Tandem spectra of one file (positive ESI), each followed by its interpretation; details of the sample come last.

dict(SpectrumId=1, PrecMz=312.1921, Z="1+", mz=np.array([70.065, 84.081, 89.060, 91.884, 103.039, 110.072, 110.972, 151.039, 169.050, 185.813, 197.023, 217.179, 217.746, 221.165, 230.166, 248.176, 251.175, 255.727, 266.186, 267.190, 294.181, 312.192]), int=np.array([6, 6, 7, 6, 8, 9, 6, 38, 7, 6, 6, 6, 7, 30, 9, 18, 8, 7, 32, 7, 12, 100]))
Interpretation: Ion formula probably C15H26N3O4+. (p = 0.79). Retention time: 105 s.
Peak formulas, by exact mass: 312.192: C15H26N3O4+ precursor; 294.181: C15H24N3O3+; 266.186: C14H24N3O2+; 251.175: C14H23N2O2+; 248.176: C14H22N3O+; 230.166: C14H20N3+; 221.165: C13H21N2O+; 169.050: C8H9O4+; 151.039: C8H7O3+; 110.072: C5H8N3+; 103.039: C4H7O3+; 84.081: C5H10N+; 70.065: C4H8N+

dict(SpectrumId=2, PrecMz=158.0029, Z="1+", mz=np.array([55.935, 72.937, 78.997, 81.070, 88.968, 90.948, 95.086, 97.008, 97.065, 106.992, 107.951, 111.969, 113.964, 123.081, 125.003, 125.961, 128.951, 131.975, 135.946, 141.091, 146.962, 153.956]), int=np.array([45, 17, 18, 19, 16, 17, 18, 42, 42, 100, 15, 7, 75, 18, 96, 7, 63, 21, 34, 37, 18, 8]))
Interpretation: Probably not a sample metabolite as such: iron adduct ion, FeC5H10O2+. (p = 0.97). Retention time: 89 s.

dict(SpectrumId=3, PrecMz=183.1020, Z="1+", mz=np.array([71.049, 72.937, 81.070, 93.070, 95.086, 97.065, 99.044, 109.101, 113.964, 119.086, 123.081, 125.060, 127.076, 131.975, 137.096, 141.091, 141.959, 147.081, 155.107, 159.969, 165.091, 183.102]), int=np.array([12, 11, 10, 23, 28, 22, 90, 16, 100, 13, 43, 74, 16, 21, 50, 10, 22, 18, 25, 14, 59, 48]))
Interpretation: Ion C10H15O3+, likely [M+H]+ of C10H14O3; structure open. (p = 0.85). Retention time: 96 s.
Peak formulas, by exact mass: 183.102: C10H15O3+ precursor; 165.091: C10H13O2+; 155.107: C9H15O2+; 147.081: C10H11O+; 141.091: C8H13O2+; 137.096: C9H13O+; 127.076: C7H11O2+; 125.060: C7H9O2+; 123.081: C8H11O+; 119.086: C9H11+; 109.101: C8H13+; 99.044: C5H7O2+; 97.065: C6H9O+; 95.086: C7H11+; 93.070: C7H9+; 81.070: C6H9+; 71.049: C4H7O+

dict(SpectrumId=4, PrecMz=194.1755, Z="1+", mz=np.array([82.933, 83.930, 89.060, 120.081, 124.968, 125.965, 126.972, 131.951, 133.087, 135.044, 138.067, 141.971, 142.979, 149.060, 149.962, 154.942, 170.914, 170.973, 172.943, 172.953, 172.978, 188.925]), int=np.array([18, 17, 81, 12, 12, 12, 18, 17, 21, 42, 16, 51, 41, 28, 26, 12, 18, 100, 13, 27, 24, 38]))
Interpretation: Unknown. Retention time: 106 s.

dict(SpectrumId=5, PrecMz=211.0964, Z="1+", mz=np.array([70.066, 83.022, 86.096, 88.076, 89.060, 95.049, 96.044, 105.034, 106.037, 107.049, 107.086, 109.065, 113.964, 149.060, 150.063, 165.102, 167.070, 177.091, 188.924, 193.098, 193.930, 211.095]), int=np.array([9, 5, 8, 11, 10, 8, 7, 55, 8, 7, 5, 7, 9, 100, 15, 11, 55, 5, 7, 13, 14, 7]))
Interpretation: Ion C11H15O4+, likely [M+H]+ of C11H14O4; structure open. (p = 0.81). Retention time: 102 s.
Peak formulas, by exact mass: 211.095: C11H15O4+ precursor; 167.070: C9H11O3+; 149.060: C9H9O2+; 109.065: C7H9O+; 107.086: C8H11+; 107.049: C7H7O+; 105.034: C7H5O+; 95.049: C6H7O+; 89.060: C4H9O2+
Ranked candidates for C11H14O4 [M+H]+: 2-(2-Hydroxyethoxy)ethyl benzoate, O=C(OCCOCCO)c1ccccc1: 0.29; something else: 0.71

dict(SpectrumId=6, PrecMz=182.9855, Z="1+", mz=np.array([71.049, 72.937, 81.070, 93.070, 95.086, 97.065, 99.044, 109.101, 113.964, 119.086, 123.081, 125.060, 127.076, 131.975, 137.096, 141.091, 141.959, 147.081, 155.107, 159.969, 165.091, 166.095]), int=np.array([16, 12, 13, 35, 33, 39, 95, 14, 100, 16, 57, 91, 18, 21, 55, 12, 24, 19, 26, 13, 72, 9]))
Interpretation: Probably not a sample metabolite as such: iron adduct ion, FeC5H7N2O2+. (p = 0.93). Retention time: 103 s.

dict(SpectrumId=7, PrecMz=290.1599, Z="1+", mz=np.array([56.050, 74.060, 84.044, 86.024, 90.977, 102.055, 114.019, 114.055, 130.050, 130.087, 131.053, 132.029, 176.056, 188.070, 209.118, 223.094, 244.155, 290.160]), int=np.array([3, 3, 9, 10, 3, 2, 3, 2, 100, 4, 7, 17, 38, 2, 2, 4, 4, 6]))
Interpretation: Ion C13H24NO6+, likely [M+H]+ of C13H23NO6; structure open. Class: Carboxylic acids and derivatives. (p = 0.86). Retention time: 105 s.
Peak formulas, by exact mass: 290.160: C13H24NO6+ precursor; 176.056: C6H10NO5+; 132.029: C4H6NO4+; 130.050: C5H8NO3+; 86.024: C3H4NO2+; 84.044: C4H6NO+

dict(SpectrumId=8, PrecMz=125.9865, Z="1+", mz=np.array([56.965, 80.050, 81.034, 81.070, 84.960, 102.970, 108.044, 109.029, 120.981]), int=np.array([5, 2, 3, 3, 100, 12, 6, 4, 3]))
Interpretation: Probably not a sample metabolite as such: calcium adduct ion, CaC3H4NO2+. (p = 0.65). Retention time: 89 s.

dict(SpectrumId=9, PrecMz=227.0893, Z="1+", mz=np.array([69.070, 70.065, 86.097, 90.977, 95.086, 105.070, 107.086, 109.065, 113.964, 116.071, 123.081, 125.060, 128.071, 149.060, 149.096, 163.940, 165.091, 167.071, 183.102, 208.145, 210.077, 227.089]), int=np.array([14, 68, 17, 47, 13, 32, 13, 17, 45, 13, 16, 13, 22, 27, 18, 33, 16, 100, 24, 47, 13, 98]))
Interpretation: By mass alone: 116.071 C5H10NO2+, 95.086 C7H11+, 70.065 C4H8N+, 69.070 C5H9+. Retention time: 100 s.

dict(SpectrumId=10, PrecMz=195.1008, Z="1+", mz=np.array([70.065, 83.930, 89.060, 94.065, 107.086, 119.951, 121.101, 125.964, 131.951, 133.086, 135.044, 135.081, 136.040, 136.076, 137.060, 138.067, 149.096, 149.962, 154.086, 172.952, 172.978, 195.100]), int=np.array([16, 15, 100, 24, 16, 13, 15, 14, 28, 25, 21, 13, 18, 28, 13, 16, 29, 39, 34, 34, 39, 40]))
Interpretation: Losses from the precursor: CH2O2 to 149.096, C2H4O2 to 135.081, C2H2O3 to 121.101. By mass alone: 154.086 C8H12NO2+, 149.096 C10H13O+, 138.067 C6H8N3O+, 137.060 C8H9O2+, 136.076 C8H10NO+, 135.081 C9H11O+, 133.086 C6H13O3+, 121.101 C9H13+, 107.086 C8H11+, 89.060 C4H9O2+, 70.065 C4H8N+. Retention time: 92 s.

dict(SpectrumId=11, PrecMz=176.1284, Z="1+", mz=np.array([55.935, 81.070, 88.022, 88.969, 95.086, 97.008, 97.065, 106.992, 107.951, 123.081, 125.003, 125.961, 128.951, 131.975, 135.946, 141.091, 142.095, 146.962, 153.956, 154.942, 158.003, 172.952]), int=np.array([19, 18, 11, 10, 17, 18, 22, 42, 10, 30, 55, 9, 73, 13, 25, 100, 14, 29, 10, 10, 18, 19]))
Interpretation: The ion is C8H18NO3+. This scan alone may not settle the call. Much of the strong signal is not assigned to this ion. Retention time: 92 s.

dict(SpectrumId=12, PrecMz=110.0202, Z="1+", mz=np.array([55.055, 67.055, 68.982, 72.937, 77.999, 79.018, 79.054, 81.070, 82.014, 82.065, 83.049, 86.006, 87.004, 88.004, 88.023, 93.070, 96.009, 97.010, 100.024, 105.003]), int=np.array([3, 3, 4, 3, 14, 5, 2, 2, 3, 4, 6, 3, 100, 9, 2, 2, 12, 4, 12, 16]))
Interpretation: Probably not a sample metabolite as such: magnesium adduct ion, MgC2H4N3O+. (p = 0.91). Retention time: 109 s.

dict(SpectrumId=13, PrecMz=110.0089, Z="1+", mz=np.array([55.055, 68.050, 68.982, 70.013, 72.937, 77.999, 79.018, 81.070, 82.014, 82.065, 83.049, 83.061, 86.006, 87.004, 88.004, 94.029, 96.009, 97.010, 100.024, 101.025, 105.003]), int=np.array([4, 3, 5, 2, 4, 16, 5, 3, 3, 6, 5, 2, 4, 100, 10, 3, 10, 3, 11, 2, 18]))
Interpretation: Probably not a sample metabolite as such: magnesium adduct ion, MgC3H4NO2+. (p = 0.94). Retention time: 102 s.

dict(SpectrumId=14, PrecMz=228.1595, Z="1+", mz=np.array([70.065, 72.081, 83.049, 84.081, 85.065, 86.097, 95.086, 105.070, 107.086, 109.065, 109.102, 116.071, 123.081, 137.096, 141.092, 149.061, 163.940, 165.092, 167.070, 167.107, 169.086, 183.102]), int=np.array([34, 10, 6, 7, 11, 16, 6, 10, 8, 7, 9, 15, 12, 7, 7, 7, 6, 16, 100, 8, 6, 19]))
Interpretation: The ion is C12H22NO3+. (p = 0.93). Retention time: 106 s.
Peak formulas, by exact mass: 183.102: C10H15O3+; 169.086: C9H13O3+; 167.107: C10H15O2+; 165.092: C10H13O2+; 141.092: C8H13O2+; 137.096: C9H13O+; 123.081: C8H11O+; 109.102: C8H13+; 109.065: C7H9O+; 107.086: C8H11+; 105.070: C8H9+; 95.086: C7H11+; 85.065: C5H9O+; 83.049: C5H7O+

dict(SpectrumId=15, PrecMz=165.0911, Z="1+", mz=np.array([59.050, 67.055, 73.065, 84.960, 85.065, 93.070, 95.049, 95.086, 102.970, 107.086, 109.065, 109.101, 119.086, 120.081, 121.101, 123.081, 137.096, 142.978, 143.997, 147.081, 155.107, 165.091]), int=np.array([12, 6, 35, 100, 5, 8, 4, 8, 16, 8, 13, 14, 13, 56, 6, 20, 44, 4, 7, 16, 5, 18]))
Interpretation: Losses from the precursor: H2O to 147.081, CO to 137.096, C2H2O to 123.081, CH2O2 to 119.086. By mass alone: 137.096 C9H13O+, 123.081 C8H11O+, 121.101 C9H13+, 120.081 C8H10N+, 119.086 C9H11+, 109.101 C8H13+, 109.065 C7H9O+, 107.086 C8H11+, 95.086 C7H11+, 93.070 C7H9+, 85.065 C5H9O+, 73.065 C4H9O+, 67.055 C5H7+, 59.050 C3H7O+. Retention time: 105 s.

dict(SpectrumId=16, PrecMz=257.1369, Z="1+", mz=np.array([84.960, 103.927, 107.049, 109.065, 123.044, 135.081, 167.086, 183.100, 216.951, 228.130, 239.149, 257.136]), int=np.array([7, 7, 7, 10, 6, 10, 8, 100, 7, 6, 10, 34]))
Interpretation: Ion C11H22NaO5+, likely [M+Na]+ of C11H22O5; structure open. This scan alone may not settle the call. (p = 0.74). Retention time: 106 s.
Peak formulas, by exact mass: 257.136: C11H22NaO5+ precursor; 183.100: C8H16NaO3+; 135.081: C9H11O+; 123.044: C7H7O2+; 109.065: C7H9O+; 107.049: C7H7O+

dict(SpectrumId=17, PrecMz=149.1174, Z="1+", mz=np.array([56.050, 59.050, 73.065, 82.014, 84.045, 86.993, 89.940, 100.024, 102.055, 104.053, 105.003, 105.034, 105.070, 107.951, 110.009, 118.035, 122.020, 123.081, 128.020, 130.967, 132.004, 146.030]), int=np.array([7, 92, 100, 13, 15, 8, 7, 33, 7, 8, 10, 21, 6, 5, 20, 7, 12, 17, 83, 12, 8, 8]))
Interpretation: Ion C7H17O3+, likely [M+H]+ of C7H16O3; structure open. Retention time: 104 s.

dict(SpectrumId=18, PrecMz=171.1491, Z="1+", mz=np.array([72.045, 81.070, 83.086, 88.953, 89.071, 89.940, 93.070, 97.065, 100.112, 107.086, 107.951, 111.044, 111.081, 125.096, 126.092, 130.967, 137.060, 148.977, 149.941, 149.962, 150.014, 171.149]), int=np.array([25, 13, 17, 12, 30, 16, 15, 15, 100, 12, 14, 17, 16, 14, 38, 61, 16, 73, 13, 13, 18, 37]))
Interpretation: Ion formula probably C9H19N2O+. (p = 0.88). Retention time: 101 s.
Peak formulas, by exact mass: 171.149: C9H19N2O+ precursor; 126.092: C7H12NO+; 125.096: C8H13O+; 111.081: C7H11O+; 107.086: C8H11+; 100.112: C6H14N+; 97.065: C6H9O+; 93.070: C7H9+; 89.071: C3H9N2O+; 83.086: C6H11+; 81.070: C6H9+; 72.045: C3H6NO+

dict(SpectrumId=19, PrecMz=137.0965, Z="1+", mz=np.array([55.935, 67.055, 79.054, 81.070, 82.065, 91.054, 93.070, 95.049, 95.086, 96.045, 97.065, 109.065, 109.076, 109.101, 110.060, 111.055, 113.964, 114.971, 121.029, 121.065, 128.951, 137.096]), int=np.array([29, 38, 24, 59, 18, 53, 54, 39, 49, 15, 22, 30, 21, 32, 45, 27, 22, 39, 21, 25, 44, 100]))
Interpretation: Losses from the precursor: CO to 109.101, C2H2O to 95.086, C3H6 to 95.049, C2H6O to 91.054. By mass alone: 121.065 C8H9O+, 109.101 C8H13+, 109.076 C6H9N2+, 109.065 C7H9O+, 97.065 C6H9O+, 95.086 C7H11+, 95.049 C6H7O+, 93.070 C7H9+, 91.054 C7H7+, 82.065 C5H8N+, 81.070 C6H9+, 79.054 C6H7+, 67.055 C5H7+. Retention time: 103 s.

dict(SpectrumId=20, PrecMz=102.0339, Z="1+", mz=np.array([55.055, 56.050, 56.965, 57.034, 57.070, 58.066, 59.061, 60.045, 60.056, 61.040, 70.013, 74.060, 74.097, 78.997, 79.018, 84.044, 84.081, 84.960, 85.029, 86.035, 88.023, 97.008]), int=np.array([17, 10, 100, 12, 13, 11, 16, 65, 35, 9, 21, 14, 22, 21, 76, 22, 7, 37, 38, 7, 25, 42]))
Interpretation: No confident match or formula. Retention time: 108 s.

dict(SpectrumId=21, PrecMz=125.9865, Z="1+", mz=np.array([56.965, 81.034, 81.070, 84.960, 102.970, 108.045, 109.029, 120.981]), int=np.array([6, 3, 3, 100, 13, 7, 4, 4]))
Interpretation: Probably not a sample metabolite as such: calcium adduct ion, CaC3H4NO2+. (p = 0.65). Retention time: 110 s.

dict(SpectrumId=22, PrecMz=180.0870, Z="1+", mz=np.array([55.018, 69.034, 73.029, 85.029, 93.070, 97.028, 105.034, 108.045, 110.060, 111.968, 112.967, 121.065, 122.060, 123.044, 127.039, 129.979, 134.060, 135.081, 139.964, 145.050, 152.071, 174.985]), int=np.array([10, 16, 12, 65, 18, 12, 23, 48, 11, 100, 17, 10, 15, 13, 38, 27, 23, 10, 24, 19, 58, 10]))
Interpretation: The ion is C6H14NO5+. Much of the strong signal is not assigned to this ion. Retention time: 95 s.
